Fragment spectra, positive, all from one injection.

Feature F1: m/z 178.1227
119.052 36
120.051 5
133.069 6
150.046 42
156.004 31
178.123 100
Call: The ion is C11H16NO+. A better scan would help confirm this. Much of the strong signal is not assigned to this ion. Retention 3.6 min.

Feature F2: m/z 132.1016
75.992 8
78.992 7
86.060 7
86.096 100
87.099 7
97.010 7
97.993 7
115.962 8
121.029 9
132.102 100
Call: [M+H]+ of C6H13NO2; a weak lead is Leucine, CC(C)CC(N)C(=O)O or something close to it. A better scan would help confirm this. Estimated probability 0.54. Retention 3.6 min.
Chance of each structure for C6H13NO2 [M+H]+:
  Leucine, CC(C)CC(N)C(=O)O 0.54
  Isoleucine, CCC(C)C(N)C(=O)O 0.06
  none of these 0.40

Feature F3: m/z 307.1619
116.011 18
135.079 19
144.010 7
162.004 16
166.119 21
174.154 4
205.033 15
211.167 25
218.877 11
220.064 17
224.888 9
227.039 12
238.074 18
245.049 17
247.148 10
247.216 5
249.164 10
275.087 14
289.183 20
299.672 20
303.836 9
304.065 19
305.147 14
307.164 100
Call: Best ion formula, uncertain: C14H24N2NaO4+. This ion alone may not settle the call. Retention 3.6 min.

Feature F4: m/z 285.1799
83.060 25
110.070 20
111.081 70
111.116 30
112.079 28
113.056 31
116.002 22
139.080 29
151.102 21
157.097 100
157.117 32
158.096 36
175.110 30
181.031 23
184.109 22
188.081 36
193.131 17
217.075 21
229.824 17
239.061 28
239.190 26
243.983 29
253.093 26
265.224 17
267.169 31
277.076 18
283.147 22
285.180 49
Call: The ion is C14H25N2O4+. A better scan would help confirm this. Retention 3.6 min.

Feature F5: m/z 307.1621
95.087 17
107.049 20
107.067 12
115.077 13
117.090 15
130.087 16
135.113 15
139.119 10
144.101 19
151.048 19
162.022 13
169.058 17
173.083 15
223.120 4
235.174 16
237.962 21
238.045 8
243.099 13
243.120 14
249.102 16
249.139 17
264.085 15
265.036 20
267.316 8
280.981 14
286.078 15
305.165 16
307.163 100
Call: Best ion formula, uncertain: C14H24N2NaO4+. This ion alone may not settle the call. Retention 3.7 min.

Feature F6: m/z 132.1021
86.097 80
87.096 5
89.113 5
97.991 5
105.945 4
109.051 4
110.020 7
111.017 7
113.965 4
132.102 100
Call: [M+H]+ of C6H13NO2; a weak lead is Leucine, CC(C)CC(N)C(=O)O or something close to it. A better scan would help confirm this. Estimated probability 0.57. Retention 3.7 min.
Chance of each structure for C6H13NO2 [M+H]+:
  Leucine, CC(C)CC(N)C(=O)O 0.57
  Isoleucine, CCC(C)C(N)C(=O)O 0.06
  none of these 0.37

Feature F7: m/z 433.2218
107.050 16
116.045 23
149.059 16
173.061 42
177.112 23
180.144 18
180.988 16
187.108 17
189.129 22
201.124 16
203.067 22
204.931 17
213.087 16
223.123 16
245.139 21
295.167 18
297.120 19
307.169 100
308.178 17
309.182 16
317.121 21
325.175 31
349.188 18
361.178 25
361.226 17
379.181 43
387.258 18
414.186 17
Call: Best ion formula, uncertain: C24H33O7+. A better scan would help confirm this. Much of the strong signal is not assigned to this ion. Retention 3.7 min.

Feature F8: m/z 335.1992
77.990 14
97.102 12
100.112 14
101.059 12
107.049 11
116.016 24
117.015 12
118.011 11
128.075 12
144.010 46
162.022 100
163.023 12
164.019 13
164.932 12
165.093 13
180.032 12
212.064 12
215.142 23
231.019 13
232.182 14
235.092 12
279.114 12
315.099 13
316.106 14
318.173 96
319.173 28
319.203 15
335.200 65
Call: Tentative formulas, best first: C15H31N2O4S+ (score 0.63, explains 54%). Mass differences fit NH3 to 318.173. Small ions: 100.112 C6H14N+, 97.102 C7H13+. Retention 3.7 min.

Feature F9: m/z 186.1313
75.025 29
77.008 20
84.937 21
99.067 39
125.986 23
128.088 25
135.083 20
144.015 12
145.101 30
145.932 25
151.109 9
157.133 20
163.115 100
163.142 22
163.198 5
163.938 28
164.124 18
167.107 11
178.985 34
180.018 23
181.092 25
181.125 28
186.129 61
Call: Small ions: 163.142 C7H19N2O2+. Retention 3.7 min.

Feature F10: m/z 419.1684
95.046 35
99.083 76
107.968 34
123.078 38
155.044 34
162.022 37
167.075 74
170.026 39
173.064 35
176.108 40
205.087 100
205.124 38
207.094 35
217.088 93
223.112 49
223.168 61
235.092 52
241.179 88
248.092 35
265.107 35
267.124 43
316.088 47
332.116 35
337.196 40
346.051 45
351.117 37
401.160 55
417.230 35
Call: Tentatively syringaresinol, COc1cc(C2OCC3C(c4cc(OC)c(O)c(OC)c4)OCC23)cc(OC)c1O (C22H26O8, [M+H]+). Much of the strong signal is not assigned to this ion. Retention 3.7 min.

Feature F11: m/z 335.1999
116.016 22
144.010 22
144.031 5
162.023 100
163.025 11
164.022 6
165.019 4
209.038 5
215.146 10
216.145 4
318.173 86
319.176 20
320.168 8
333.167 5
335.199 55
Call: Fragments: 318.173 C15H28NO4S+, 162.023 C5H8NO3S+, 144.010 C5H6NO2S+. Best ion formula, uncertain: C15H31N2O4S+. Estimated probability 0.53. Retention 3.7 min.

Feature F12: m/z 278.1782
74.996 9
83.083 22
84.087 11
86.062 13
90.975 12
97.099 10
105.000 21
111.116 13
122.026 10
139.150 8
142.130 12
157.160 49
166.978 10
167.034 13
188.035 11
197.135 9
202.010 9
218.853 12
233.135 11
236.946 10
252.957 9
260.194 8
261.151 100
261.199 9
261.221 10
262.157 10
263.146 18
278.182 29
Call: The ion is C13H28NO3S+. A better scan would help confirm this. Estimated probability 0.92. Retention 3.7 min.

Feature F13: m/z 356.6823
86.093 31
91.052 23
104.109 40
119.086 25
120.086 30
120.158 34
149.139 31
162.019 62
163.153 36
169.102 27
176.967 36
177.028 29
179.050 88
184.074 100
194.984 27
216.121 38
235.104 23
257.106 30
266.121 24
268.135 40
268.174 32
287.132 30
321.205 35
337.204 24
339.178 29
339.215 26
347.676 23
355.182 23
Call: Small ions: 149.139 C5H17N4O+, 119.086 C9H11+. Retention 3.8 min.

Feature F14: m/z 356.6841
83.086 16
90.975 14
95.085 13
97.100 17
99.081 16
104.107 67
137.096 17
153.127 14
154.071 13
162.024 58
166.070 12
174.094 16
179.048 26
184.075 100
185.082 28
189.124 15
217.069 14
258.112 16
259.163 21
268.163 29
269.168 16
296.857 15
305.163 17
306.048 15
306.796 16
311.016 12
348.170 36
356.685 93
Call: Small ions: 104.107 C5H14NO+, 99.081 C6H11O+, 97.100 C7H13+, 83.086 C6H11+. Retention 3.9 min.

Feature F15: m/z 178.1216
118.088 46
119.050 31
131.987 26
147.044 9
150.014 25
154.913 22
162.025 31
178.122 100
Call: Best ion formula, uncertain: C11H16NO+. A better scan would help confirm this. Retention 3.9 min.

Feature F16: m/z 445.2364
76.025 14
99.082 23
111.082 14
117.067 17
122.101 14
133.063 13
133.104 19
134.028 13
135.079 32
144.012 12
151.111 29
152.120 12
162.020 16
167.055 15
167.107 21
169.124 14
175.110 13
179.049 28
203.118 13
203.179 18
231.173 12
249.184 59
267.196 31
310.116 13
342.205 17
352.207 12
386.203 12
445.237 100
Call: C21H37N2O6S+; most likely C21H36N2O6S as [M+H]+. No structure assigned. A better scan would help confirm this. Estimated probability 0.73. Retention 4.0 min.

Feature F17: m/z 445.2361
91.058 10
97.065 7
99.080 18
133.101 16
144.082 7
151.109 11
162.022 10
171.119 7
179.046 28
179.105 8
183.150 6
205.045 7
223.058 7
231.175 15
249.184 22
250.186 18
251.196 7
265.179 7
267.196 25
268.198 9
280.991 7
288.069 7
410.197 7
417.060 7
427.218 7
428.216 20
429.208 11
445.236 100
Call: C21H37N2O6S+; most likely C21H36N2O6S as [M+H]+. No structure assigned. A better scan would help confirm this. Estimated probability 0.73. Retention 4.0 min.

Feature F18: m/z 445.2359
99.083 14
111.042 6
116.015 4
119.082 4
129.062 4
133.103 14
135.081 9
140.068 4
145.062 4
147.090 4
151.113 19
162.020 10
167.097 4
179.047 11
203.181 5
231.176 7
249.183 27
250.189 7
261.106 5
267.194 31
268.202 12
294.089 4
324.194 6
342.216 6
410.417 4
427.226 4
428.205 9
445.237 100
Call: Fragments: 267.194 C16H27O3+, 151.113 C10H15O+, 135.081 C9H11O+. C21H37N2O6S+; most likely C21H36N2O6S as [M+H]+. No structure assigned. Estimated probability 0.75. Retention 4.0 min.

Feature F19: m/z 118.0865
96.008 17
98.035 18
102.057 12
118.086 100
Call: Best ion formula, uncertain: C5H12NO2+. Retention 4.0 min.

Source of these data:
Sample origin: Homo sapiens
MS platform: maXis
Time: week 4
Method: C18 positive ESI, maXis Q-TOF
Clinical group: healthy
Material: skin swab, Armpit
Treatment: common beauty products applied
Data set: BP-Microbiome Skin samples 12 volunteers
